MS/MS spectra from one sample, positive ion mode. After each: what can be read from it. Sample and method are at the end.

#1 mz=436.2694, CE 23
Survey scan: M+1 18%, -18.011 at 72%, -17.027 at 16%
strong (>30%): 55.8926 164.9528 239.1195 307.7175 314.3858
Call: Ion formula probably C24H38NO6+. A better scan would help confirm this. Much of the strong signal is not assigned to this ion. It comes off at 9.0 min.

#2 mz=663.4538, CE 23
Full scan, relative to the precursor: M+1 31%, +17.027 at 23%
strong (>30%): 551.3278 [C34H48O4P+] 607.3903 [C38H56O4P+ loss of C4H8] 663.4539 [precursor]
medium (5-30%): 380.3523 381.3563 495.2650 [C30H40O4P+] 644.6323 645.6387
weak (<5%): 552.3305 608.3943
Call: [M+H]+ of C42H63O4P; best candidate, uncertain: Tris(2,4-di-tert-butylphenyl)phosphate, CC(C)(C)c1ccc(OP(=O)(Oc2ccc(C(C)(C)C)cc2C(C)(C)C)Oc2ccc(C(C)(C)C)cc2C(C)(C)C)c(C(C)(C)C)c1. A better scan would help confirm this. Estimated probability 0.55. It comes off at 9.0 min.
Chance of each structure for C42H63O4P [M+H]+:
  Tris(2,4-di-tert-butylphenyl)phosphate, CC(C)(C)c1ccc(OP(=O)(Oc2ccc(C(C)(C)C)cc2C(C)(C)C)Oc2ccc(C(C)(C)C)cc2C(C)(C)C)c(C(C)(C)C)c1: 55%
  none of these: 45%

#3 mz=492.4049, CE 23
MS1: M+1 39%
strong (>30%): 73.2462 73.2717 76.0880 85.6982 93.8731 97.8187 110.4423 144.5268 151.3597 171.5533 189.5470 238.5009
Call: Ion formula probably C30H54NO4+. A better scan would help confirm this. Much of the strong signal is not assigned to this ion. It comes off at 9.0 min.

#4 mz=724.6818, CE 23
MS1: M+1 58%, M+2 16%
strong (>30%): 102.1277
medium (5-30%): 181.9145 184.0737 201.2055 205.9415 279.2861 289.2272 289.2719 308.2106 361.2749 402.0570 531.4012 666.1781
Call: Ion formula probably C45H90NO5+. It comes off at 9.0 min.

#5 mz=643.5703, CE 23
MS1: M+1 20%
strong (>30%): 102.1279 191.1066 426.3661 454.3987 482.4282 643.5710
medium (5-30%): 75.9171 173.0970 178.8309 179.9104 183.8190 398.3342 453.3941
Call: Composition C38H76NO6+; not identified further. What was isolated is the M+1 isotope of that ion. It comes off at 9.0 min.

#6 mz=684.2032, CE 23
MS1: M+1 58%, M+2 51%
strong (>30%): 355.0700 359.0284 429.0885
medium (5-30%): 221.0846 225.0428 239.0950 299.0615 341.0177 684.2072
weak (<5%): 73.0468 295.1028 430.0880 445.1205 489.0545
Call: Reads as siloxane background ion. Estimated probability 0.95. It comes off at 9.1 min.

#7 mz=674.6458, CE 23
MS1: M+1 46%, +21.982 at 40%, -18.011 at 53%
strong (>30%): 262.2529 [C18H32N+] 264.2684 [C18H34N+] 656.6315
medium (5-30%): 89.0597 133.0860 278.2551 539.0505 602.3122
Call: Tentatively the lipid Cer 44:3;O2 (C44H83NO3, [M+H]+). Estimated probability 0.60. It comes off at 9.1 min.

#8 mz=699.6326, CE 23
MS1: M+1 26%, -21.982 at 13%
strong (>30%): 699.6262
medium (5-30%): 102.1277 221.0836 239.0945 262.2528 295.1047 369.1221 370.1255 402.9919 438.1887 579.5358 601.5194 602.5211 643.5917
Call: Ion formula probably C42H84NO6+. What was isolated is the M+1 isotope of that ion. It comes off at 9.1 min.

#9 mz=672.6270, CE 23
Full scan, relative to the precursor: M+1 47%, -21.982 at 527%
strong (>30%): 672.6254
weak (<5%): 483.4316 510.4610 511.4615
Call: Composition C42H83NNaO3+; not identified further. This ion alone may not settle the call. It comes off at 9.1 min.

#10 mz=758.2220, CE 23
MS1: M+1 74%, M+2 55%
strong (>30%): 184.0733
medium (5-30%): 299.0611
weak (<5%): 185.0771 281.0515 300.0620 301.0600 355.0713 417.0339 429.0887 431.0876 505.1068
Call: Reads as siloxane background ion. A better scan would help confirm this. Estimated probability 0.93. It comes off at 9.1 min.

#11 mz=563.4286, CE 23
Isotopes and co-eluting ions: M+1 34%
strong (>30%): 563.4277 [precursor]
weak (<5%): 60.0558 71.0855 [C5H11+] 85.1013 [C6H13+] 185.8225 192.2390
Call: Ion formula probably C32H60NaO6+. It comes off at 9.1 min.

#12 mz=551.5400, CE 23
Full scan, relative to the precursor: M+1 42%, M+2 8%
strong (>30%): 71.0855 [C5H11+] 551.5402 [precursor]
medium (5-30%): 85.1011 [C6H13+]
weak (<5%): 59.0492 83.0854 [C6H11+] 95.0856 [C7H11+] 97.1010 99.1168 [C7H15+] 111.1168 113.1324 [C8H17+] 127.1480 169.1949 239.2373 [C16H31O+] 495.2667
Call: Ion formula probably C36H71O3+. It comes off at 9.1 min.

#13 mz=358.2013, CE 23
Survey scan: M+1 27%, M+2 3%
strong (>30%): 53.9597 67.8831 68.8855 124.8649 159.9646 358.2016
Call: Ion formula probably C21H28NO4+. A better scan would help confirm this. It comes off at 9.1 min.

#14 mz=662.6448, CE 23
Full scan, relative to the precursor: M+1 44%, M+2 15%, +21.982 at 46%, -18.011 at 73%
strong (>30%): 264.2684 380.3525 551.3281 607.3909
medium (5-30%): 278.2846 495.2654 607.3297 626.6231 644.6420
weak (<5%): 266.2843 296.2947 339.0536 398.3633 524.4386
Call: Ion formula probably C43H84NO3+. Much of the strong signal is not assigned to this ion. It comes off at 9.1 min.

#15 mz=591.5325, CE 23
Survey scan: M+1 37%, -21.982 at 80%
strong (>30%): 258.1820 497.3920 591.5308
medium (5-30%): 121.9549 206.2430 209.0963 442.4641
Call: Composition C36H72NaO4+; not identified further. This ion alone may not settle the call. It comes off at 9.1 min.

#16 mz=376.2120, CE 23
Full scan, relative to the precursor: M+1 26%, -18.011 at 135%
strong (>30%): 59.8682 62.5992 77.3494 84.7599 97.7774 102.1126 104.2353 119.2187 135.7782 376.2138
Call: Ion formula probably C21H30NO5+. A better scan would help confirm this. Much of the strong signal is not assigned to this ion. It comes off at 9.2 min.

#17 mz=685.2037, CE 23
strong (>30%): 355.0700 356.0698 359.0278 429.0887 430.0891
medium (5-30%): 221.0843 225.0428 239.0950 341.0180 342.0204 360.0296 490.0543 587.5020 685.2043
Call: Reads as siloxane background ion. Estimated probability 0.95. The spectrum may be mixed. It comes off at 9.2 min.

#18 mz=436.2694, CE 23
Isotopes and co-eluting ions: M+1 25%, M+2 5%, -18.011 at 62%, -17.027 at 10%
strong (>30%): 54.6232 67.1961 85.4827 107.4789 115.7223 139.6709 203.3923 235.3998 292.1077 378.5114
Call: Ion formula probably C24H38NO6+. A better scan would help confirm this. Much of the strong signal is not assigned to this ion. It comes off at 9.2 min.

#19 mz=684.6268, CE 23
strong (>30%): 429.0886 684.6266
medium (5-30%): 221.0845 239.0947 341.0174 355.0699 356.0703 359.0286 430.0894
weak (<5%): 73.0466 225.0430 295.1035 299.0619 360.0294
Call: Reads as siloxane background ion. Estimated probability 0.95. The spectrum may be mixed. It comes off at 9.2 min.

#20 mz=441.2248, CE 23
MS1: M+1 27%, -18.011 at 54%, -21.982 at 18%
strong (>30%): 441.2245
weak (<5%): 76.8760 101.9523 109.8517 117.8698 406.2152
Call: Ion formula probably C24H34NaO6+. This ion alone may not settle the call. It comes off at 9.2 min.

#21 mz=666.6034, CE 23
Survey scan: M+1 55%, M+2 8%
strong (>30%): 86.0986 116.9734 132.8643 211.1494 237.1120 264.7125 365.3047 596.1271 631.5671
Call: Ion formula probably C41H80NO5+. It comes off at 9.2 min.

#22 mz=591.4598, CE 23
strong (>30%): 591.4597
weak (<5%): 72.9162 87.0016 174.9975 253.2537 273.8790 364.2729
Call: Composition C34H64NaO6+; not identified further. This ion alone may not settle the call. The spectrum may be mixed. It comes off at 9.2 min.

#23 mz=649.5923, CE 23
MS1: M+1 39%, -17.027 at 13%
strong (>30%): 649.5915 [precursor]
medium (5-30%): 367.3353 [C27H43+]
weak (<5%): 95.0854 [C7H11+] 135.1170 [C10H15+] 149.1319 [C11H17+] 161.1324 [C12H17+] 163.1481 [C12H19+] 189.1633 [C14H21+] 201.1640 [C15H21+] 243.2112 [C18H27+] 257.2263 [C19H29+] 485.4336 513.4664 [C35H61O2+] 567.5135 [C39H67O2+ loss of C6H10]
Call: Ion formula probably C45H77O2+. Estimated probability 0.67. It comes off at 9.2 min.
Chance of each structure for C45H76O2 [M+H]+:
  SE 27:2/18:1, CCCCCCCCC=CCCCCCCCC(=O)OC1CCC2(C)C(=CCC3C2CCC2(C)C(C(C)CCC=C(C)C)CCC32)C1: 23%
  none of these: 77%

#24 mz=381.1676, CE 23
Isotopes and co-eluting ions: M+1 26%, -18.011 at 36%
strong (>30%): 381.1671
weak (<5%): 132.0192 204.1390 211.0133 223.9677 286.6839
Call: Ion formula probably C21H26NaO5+. This ion alone may not settle the call. It comes off at 9.2 min.

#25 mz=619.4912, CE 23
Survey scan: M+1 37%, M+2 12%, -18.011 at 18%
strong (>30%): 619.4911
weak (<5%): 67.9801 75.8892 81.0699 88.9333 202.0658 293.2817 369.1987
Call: Composition C36H68NaO6+; not identified further. This ion alone may not settle the call. It comes off at 9.2 min.

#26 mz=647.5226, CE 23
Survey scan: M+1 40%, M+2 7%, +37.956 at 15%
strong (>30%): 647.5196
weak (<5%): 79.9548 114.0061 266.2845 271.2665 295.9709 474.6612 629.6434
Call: Composition C38H72NaO6+; not identified further. This ion alone may not settle the call. It comes off at 9.3 min.

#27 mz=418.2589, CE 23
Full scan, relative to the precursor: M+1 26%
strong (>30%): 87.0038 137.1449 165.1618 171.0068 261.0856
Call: Ion formula probably C24H36NO5+. Much of the strong signal is not assigned to this ion. It comes off at 9.3 min.

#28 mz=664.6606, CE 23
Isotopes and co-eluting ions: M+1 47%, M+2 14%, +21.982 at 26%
strong (>30%): 646.6492 [C43H84NO2+ loss of H2O]
medium (5-30%): 298.3105 [C19H40NO+] 552.3320 608.3941 664.6580 [precursor]
weak (<5%): 280.2997 284.2947 316.3210 628.6390 [C43H82NO+ loss of 2 H2O] 647.6534
Call: Tentatively the lipid Cer 43:1;O2 (C43H85NO3, [M+H]+). Estimated probability 0.59. It comes off at 9.3 min.

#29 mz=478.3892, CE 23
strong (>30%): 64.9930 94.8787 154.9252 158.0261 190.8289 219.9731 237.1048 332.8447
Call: Ion formula probably C29H52NO4+. A better scan would help confirm this. Much of the strong signal is not assigned to this ion. The spectrum may be mixed. It comes off at 9.3 min.

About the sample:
Species: Homo sapiens
Mass spectrometer: Thermo Orbitrap Exploris 240
Run details: time: 24 hours post infection; treatment: mock infection; strain: HFF-hTERT fibroblasts; material: cultured fibroblast cells; sample source: Primary human fibroblast cells (HFF); infection status: Uninfected
Dataset: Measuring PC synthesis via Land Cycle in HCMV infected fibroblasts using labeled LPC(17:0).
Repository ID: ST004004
